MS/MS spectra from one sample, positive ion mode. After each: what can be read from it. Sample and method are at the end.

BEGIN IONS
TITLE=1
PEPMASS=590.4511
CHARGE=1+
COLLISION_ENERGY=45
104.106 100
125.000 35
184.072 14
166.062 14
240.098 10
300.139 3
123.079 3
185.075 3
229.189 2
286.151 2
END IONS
Tentatively the lipid LPC O-24:2 (C32H64NO6P, [M+H]+). (p = 0.63). It comes off at 627 s.
Peak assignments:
  104.106 C5H14NO+
  125.000 C2H6O4P+
  166.062 C5H13NO3P+
  184.072 C5H15NO4P+
  240.098 C8H19NO5P+

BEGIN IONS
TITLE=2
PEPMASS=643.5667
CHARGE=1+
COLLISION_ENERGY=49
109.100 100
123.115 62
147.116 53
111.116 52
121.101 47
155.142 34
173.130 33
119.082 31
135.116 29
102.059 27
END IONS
Tentative composition C38H76NO6+. What was isolated is the M+1 isotope of that ion. It comes off at 627 s.

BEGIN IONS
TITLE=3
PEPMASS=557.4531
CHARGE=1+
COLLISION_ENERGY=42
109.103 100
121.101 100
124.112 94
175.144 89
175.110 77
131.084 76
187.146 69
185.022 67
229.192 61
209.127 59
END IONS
Tentative composition C36H61O4+. Some main peaks are unassigned, so the spectrum may be mixed. It comes off at 628 s.

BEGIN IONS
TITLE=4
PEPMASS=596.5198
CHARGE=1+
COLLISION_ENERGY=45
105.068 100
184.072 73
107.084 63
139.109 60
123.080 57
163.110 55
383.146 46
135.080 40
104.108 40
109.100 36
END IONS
Small ions: 135.080 C9H11O+, 123.080 C8H11O+, 109.100 C8H13+, 107.084 C8H11+. No formula scored well. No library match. It comes off at 628 s.

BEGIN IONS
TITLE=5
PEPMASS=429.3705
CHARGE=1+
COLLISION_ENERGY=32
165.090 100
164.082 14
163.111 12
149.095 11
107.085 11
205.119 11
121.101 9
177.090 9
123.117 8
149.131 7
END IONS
C29H49O2+; most likely C29H48O2 as [M+H]+. No structure assigned. (p = 0.84). It comes off at 628 s.
Ranked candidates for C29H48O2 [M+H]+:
  C=C(C)CCCC(C)CCCC(C)CCCC1(C)CCc2c(C)c(O)c(C)c(C)c2O1, p=30%
  Cc1c(C)c2c(c(C)c1O)CCC(C)(CCCC(C)CCCC(C)CCC1CC1C)O2, p=6%
  C=C(C)C(CCC(C)CCCC(C)C)CCC1(C)CCc2c(C)c(O)c(C)c(C)c2O1, p=4%
  none of these, p=60%
Peak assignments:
  107.085 C8H11+
  121.101 C9H13+
  149.095 C10H13O+
  149.131 C11H17+
  163.111 C11H15O+
  164.082 C10H12O2+•
  165.090 C10H13O2+
  177.090 C11H13O2+

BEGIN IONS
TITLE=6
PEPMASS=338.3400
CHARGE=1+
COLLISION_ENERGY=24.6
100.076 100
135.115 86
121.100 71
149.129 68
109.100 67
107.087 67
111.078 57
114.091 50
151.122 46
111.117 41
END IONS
Ion formula C22H44NO+; adduct and structure open. This scan alone may not settle the call. It comes off at 630 s.

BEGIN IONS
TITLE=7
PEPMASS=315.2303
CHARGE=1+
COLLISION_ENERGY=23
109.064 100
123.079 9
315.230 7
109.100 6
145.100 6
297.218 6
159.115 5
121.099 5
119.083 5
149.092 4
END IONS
Tentative composition C21H31O2+. The call may need more than this one scan. (p = 0.67). It comes off at 630 s.
Peak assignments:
  109.064 C7H9O+
  109.100 C8H13+
  145.100 C11H13+ (loss of C10H18O2)
  159.115 C12H15+ (loss of C9H16O2)
  297.218 C21H29O+ (loss of H2O)
  315.230 C21H31O2+ precursor

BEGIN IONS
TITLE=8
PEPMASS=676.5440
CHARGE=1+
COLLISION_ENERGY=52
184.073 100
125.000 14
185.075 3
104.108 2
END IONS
Probably SM 32:1;O2, C37H75N2O6P, as [M+H]+. What was isolated is the M+1 isotope of that ion. (p = 0.89). It comes off at 633 s.

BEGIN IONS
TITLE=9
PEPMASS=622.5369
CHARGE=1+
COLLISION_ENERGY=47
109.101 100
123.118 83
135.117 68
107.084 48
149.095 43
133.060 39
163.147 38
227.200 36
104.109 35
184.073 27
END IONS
Tentative composition C38H72NO5+. It comes off at 633 s.

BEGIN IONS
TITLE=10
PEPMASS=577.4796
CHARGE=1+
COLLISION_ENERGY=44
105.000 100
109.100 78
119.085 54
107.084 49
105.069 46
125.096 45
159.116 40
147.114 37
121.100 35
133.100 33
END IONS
Small ions: 159.116 C12H15+, 133.100 C10H13+, 125.096 C8H13O+, 119.085 C9H11+, 109.100 C8H13+, 105.069 C8H9+. No formula scored well. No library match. It comes off at 633 s.

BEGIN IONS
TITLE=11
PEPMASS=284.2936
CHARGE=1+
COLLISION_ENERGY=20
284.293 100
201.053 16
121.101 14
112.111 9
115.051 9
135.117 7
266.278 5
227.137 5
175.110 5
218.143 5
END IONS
Tentative composition C18H38NO+. It comes off at 634 s.

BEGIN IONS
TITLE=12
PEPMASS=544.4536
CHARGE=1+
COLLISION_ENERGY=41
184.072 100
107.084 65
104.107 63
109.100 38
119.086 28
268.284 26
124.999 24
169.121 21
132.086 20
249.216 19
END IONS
Small ions: 169.121 C10H17O2+, 109.100 C8H13+. No formula scored well. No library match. It comes off at 640 s.

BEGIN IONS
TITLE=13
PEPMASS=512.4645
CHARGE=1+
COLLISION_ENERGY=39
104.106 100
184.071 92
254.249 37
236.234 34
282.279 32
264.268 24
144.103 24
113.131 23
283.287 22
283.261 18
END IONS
Small ions: 113.131 C8H17+, 104.106 C5H14NO+. Often a marker: 104.106 (choline); isomers are possible. No formula scored well. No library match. It comes off at 640 s.

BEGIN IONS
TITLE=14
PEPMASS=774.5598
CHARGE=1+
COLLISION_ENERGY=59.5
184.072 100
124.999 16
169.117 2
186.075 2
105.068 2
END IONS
Probably PC 34:2;O, C42H80NO9P, as [M+H]+. (p = 0.84). It comes off at 640 s.
Peak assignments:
  124.999 C2H6O4P+
  184.072 C5H15NO4P+

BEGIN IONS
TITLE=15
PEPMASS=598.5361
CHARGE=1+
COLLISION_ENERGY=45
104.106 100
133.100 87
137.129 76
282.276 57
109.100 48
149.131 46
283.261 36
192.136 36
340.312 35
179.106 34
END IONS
Small ions: 149.131 C11H17+, 133.100 C10H13+, 104.106 C5H14NO+. Often a marker: 104.106 (choline); isomers are possible. No formula scored well. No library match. It comes off at 640 s.

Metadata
Species: Homo sapiens
Instrument: Agilent 6550 QTOF
Method: RPLC positive mode
Material: follicular fluid
Clinical group: unexplained infertility
Sample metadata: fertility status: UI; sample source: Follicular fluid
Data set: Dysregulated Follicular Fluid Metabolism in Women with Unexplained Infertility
